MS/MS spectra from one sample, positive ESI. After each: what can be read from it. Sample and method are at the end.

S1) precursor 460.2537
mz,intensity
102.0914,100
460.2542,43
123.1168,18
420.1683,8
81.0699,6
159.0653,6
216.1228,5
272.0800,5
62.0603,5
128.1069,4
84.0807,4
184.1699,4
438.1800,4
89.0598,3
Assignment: C22H38NO9+; most likely C22H37NO9 as [M+H]+. No structure assigned. This scan alone may not settle the call. It comes off at 201 s.
Chance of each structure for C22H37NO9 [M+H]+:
COC(=O)CCC(=O)OCCOC(=O)CCC(=O)OCCN1C(C)(C)CC(O)CC1(C)C (in silico) (0.13)
not listed (0.87)
Annotated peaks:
62.0603 = C2H8NO+
81.0699 = C6H9+
84.0807 = C5H10N+
102.0914 = C5H12NO+
123.1168 = C9H15+
128.1069 = C7H14NO+
159.0653 = C7H11O4+
216.1228 = C10H18NO4+
460.2542 = precursor

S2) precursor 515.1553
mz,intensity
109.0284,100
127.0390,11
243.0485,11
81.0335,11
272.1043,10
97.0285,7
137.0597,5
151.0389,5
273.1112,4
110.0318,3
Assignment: Small ions: 137.0597 C8H9O2+, 127.0390 C6H7O3+, 109.0284 C6H5O2+, 97.0285 C5H5O2+, 81.0335 C5H5O+. It comes off at 202 s.

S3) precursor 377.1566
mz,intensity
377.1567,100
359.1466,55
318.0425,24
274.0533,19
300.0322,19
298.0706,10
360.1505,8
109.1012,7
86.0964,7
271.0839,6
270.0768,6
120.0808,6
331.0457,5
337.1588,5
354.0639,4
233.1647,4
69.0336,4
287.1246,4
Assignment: Precursor loses H2O to 359.1466. Small ions: 120.0808 C8H10N+, 109.1012 C8H13+, 86.0964 C5H12N+, 69.0336 C4H5O+. It comes off at 202 s.

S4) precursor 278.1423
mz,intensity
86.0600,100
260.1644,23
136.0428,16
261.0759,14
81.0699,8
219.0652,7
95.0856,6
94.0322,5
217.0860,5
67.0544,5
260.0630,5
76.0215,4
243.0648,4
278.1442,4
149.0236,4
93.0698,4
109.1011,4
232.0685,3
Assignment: Formula candidates: C12H24NO4S+ (score 0.10, explains 59%). Small ions: 95.0856 C7H11+, 86.0600 C4H8NO+, 81.0699 C6H9+. It comes off at 202 s.

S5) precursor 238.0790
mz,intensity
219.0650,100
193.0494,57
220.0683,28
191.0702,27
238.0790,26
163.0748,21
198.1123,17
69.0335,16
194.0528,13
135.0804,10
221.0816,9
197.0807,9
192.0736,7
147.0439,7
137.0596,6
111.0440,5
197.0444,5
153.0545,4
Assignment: Tentatively Radicinin, CC=Cc1cc2c(c(=O)o1)C(=O)C(O)C(C)O2 (C12H12O5, [M+H]+). The selected precursor is its M+1 isotope peak. It comes off at 202 s.

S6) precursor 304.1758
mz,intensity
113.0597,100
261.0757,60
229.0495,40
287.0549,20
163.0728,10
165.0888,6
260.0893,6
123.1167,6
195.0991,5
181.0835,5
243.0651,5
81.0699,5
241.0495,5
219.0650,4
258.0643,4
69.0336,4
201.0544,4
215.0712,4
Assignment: C14H26NO6+; most likely C14H22O6 as [M+NH4]+. No structure assigned. Much of the strong signal is not assigned to this ion. It comes off at 203 s.

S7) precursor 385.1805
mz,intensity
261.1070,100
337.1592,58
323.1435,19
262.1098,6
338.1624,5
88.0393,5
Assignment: Ion formula probably C13H26N6NaO6+. It comes off at 203 s.
Chance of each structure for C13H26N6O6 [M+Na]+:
COCN(COC)c1nc(N(CO)CO)nc(N(COC)COC)n1 (0.32)
COCN(CO)c1nc(N(CO)COC)nc(N(COC)COC)n1 (0.12)
not listed (0.56)
Annotated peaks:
88.0393 = C3H6NO2+
261.1070 = C8H15N5O5+•
323.1435 = C11H20N6NaO4+
337.1592 = C12H22N6NaO4+

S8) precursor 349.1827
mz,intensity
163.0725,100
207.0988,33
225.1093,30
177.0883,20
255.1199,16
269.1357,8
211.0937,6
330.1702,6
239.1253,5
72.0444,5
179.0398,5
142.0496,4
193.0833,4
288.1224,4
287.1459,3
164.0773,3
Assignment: Tentatively COCN(CO)c1nc(N(CO)CO)nc(N(COC)COC)n1 or a related isomer (C12H24N6O6, [M+H]+). It comes off at 204 s.
Chance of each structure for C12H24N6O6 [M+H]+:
COCN(CO)c1nc(N(CO)COC)nc(N(CO)COC)n1 (0.30)
COCN(CO)c1nc(N(CO)CO)nc(N(COC)COC)n1 (0.26)
not listed (0.44)
Annotated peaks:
72.0444 = C3H6NO+
142.0496 = C6H8NO3+
163.0725 = C6H7N6+
177.0883 = C7H9N6+
239.1253 = C9H15N6O2+
255.1199 = C9H15N6O3+
269.1357 = C10H17N6O3+

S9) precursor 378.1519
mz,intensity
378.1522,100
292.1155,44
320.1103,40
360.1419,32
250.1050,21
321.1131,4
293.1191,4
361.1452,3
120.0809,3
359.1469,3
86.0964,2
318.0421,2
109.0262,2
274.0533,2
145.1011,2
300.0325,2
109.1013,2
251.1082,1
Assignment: C17H25NNaO7+; most likely C17H25NO7 as [M+Na]+. No structure assigned. It comes off at 205 s.
Annotated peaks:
86.0964 = C5H12N+
109.0262 = C4H6NaO2+
120.0809 = C8H10N+
145.1011 = C11H13+
250.1050 = C11H17NNaO4+
292.1155 = C13H19NNaO5+
320.1103 = C14H19NNaO6+
360.1419 = C17H23NNaO6+
378.1522 = precursor

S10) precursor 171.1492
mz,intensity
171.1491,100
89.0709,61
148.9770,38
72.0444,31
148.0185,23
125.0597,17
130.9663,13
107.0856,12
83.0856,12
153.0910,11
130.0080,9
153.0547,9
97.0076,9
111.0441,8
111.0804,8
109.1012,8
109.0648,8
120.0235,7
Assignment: C9H19N2O+; most likely C9H18N2O as [M+H]+. No structure assigned. It comes off at 205 s.

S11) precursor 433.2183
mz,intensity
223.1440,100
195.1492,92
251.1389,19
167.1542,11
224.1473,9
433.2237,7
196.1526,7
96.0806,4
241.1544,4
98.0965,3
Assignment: Formula candidates: C20H37N2O4S2+ (score 0.18, explains 85%). Small ions: 167.1542 C10H19N2+. It comes off at 206 s.

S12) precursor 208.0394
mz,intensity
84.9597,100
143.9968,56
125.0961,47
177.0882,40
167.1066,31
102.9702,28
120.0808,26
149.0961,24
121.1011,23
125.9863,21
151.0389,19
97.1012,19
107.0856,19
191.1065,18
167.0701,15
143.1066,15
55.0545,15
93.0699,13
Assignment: Small ions: 55.0545 C4H7+. It comes off at 207 s.

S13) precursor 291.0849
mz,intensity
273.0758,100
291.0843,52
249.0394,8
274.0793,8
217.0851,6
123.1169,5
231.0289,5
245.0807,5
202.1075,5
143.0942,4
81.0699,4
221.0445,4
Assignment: The ion is C13H16NaO6+. This ion alone may not settle the call. It comes off at 207 s.

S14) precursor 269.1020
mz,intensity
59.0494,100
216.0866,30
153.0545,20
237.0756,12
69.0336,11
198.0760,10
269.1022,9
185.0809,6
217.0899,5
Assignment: C13H17O6+; most likely C13H16O6 as [M+H]+. No structure assigned. It comes off at 208 s.
Annotated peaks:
59.0494 = C3H7O+
69.0336 = C4H5O+
153.0545 = C8H9O3+
185.0809 = C9H13O4+
237.0756 = C12H13O5+
269.1022 = precursor

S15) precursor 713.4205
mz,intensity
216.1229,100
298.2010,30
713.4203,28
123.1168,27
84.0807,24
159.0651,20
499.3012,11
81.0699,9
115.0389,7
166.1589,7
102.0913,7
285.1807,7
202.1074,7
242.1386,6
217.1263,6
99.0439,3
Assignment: Ion formula probably C36H61N2O12+. It comes off at 208 s.
Annotated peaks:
81.0699 = C6H9+
84.0807 = C5H10N+
102.0913 = C5H12NO+
115.0389 = C5H7O3+
123.1168 = C9H15+
159.0651 = C7H11O4+
166.1589 = C11H20N+
202.1074 = C9H16NO4+
216.1229 = C10H18NO4+
242.1386 = C12H20NO4+
285.1807 = C14H25N2O4+
298.2010 = C16H28NO4+
499.3012 = C25H43N2O8+
713.4203 = precursor

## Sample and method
Organism: Alternaria
Instrument: Q Exactive
Run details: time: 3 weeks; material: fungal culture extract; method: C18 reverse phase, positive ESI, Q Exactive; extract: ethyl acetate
Data set: Chemical and Genetic Fungal Diversity
Tags: LCMS, ALTERNARIA
